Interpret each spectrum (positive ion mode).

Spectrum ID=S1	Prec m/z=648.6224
264.2684  1.00 C18H34N+
282.2747  0.22
630.6077  0.16
265.2676  0.12
283.2784  0.12
252.2692  0.11 C17H34N+
600.5988  0.09
97.1074  0.07
177.0141  0.07
182.0298  0.06
266.2729  0.06
612.6021  0.06
262.2488  0.05
107.0825  0.05
559.0443  0.05
308.0061  0.05
244.8504  0.05
263.2525  0.05
250.2486  0.05
344.7661  0.05
357.0234  0.04
378.7952  0.04
444.9194  0.04
211.2139  0.04
314.8476  0.04
138.1360  0.04
192.1885  0.04
156.9707  0.04
Assignment: Probably Cer 42:2;O2, C42H81NO3, as [M+H]+. RT = 14.9 min

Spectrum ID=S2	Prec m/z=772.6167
184.0733  1.00 C5H15NO4P+
185.0775  0.20
339.2883  0.16 C21H39O3+
772.6104  0.14
337.2670  0.06
420.0512  0.06
164.0069  0.05
648.4974  0.05 C35H71NO7P+ (loss of C9H16)
195.0044  0.05 C5H8O6P+
630.6204  0.05 C42H80NO2+ (loss of C2H7O5P)
120.1290  0.05
144.0811  0.05 C10H10N+
184.9491  0.04
455.3481  0.04 C23H52O6P+
166.0599  0.04
337.2940  0.04
146.9803  0.04
398.2306  0.04
690.4078  0.04
168.0612  0.04
324.0026  0.04
771.0366  0.04
308.2992  0.04
432.0833  0.04
508.3637  0.04
206.1909  0.04
623.4889  0.04
110.0957  0.04
Assignment: Probably PC O-36:2, C44H86NO7P, as [M+H]+. RT = 13.0 min

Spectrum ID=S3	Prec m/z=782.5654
184.0719  1.00 C9H12O4+•
600.5066  0.48
146.9850  0.33 C4H4O4P+
577.5255  0.27 C40H67NO+•
782.5616  0.25 precursor
390.3118  0.20 C21H45NO3P+
485.3027  0.15 C26H46O6P+
622.6649  0.13
723.5005  0.13 C41H72O8P+ (loss of C3H9N)
724.4901  0.13 C40H71NO8P+ (loss of C4H10)
483.0081  0.12
235.1634  0.12
608.9700  0.12
103.9893  0.12
763.5346  0.11
190.8912  0.11
552.8595  0.11
779.3102  0.11
183.8116  0.10
232.1062  0.10
405.8291  0.10
125.0004  0.10 C2H6O4P+
187.1400  0.10
601.5537  0.10 C40H73O3+ (loss of C4H8NO5P)
208.0041  0.10
505.3424  0.10 C30H50O4P+
296.9341  0.09
305.0652  0.09
Assignment: Ion C44H81NO8P+, likely [M+H]+ of C44H80NO8P; structure open. RT = 14.3 min

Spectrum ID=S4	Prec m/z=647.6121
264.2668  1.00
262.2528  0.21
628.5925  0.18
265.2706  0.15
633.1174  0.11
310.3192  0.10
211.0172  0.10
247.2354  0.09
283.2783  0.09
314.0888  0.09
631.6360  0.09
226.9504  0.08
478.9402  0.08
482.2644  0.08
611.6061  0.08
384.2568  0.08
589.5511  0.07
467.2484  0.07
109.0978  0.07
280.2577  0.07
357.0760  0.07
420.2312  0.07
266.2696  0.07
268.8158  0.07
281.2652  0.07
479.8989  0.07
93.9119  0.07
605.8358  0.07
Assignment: Probably Cer 42:3;O2, C42H79NO3, as [M+H]+. The selected precursor is its M+1 isotope peak. RT = 14.5 min

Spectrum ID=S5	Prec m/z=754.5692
184.0733  1.00 C5H15NO4P+
361.2696  0.61
613.5510  0.44
615.5681  0.32
573.4882  0.29 C37H65O4+ (loss of C6H16NO3P)
611.5392  0.23 C41H71O3+ (loss of C2H10NO4P)
392.2884  0.22
614.5613  0.20 C37H77NO3P+ (loss of C6H4O4)
163.1516  0.18
133.1023  0.17 C10H13+
294.3152  0.17 C20H40N+
363.2856  0.15
312.3181  0.14
484.2839  0.14 C25H43NO6P+
393.2947  0.14
309.3125  0.13
612.5629  0.13
146.9821  0.12
750.0763  0.12
171.1089  0.12
198.0427  0.12
151.1583  0.11
157.0853  0.11 C8H13O3+
752.5508  0.11
164.0153  0.11
736.5063  0.11
121.0622  0.11
196.9631  0.11
Assignment: Best ion formula, uncertain: C43H81NO7P+. RT = 13.9 min

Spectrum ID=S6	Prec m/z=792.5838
184.0722  1.00 C5H15NO4P+
606.5440  0.23 C38H72NO4+ (loss of C8H11O3P)
605.5444  0.18
185.0748  0.12
265.2544  0.06 C18H33O+
792.5761  0.05
146.9788  0.05
337.2773  0.05
186.0741  0.05
611.4898  0.04
790.5581  0.04
623.5120  0.04
608.5690  0.04
788.6285  0.04
354.2893  0.04
341.3095  0.04
259.2469  0.03
127.0355  0.03
266.2573  0.03
464.3057  0.03
342.3149  0.03
604.5431  0.03
123.1190  0.03
165.0868  0.03
729.2653  0.03
247.2382  0.03
731.5181  0.03
111.1213  0.03
Assignment: Ion C46H83NO7P+, likely [M+H]+ of C46H82NO7P; structure open. RT = 13.6 min

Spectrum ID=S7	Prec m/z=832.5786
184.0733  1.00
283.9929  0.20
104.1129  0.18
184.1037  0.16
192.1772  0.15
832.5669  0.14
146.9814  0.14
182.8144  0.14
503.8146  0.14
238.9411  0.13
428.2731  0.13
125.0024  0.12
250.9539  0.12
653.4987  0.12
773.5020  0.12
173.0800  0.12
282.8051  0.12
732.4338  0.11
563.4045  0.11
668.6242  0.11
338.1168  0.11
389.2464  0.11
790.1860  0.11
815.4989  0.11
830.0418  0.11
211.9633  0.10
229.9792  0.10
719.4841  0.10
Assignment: Ion C48H83NO8P+, likely [M+H]+ of C48H82NO8P; structure open. RT = 13.2 min

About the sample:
Organism or sample type: Homo sapiens
Acquired on: maXis
Preparation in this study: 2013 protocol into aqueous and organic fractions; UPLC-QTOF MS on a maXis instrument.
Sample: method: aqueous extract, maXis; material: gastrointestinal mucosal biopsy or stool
Study: Human dataset
MassIVE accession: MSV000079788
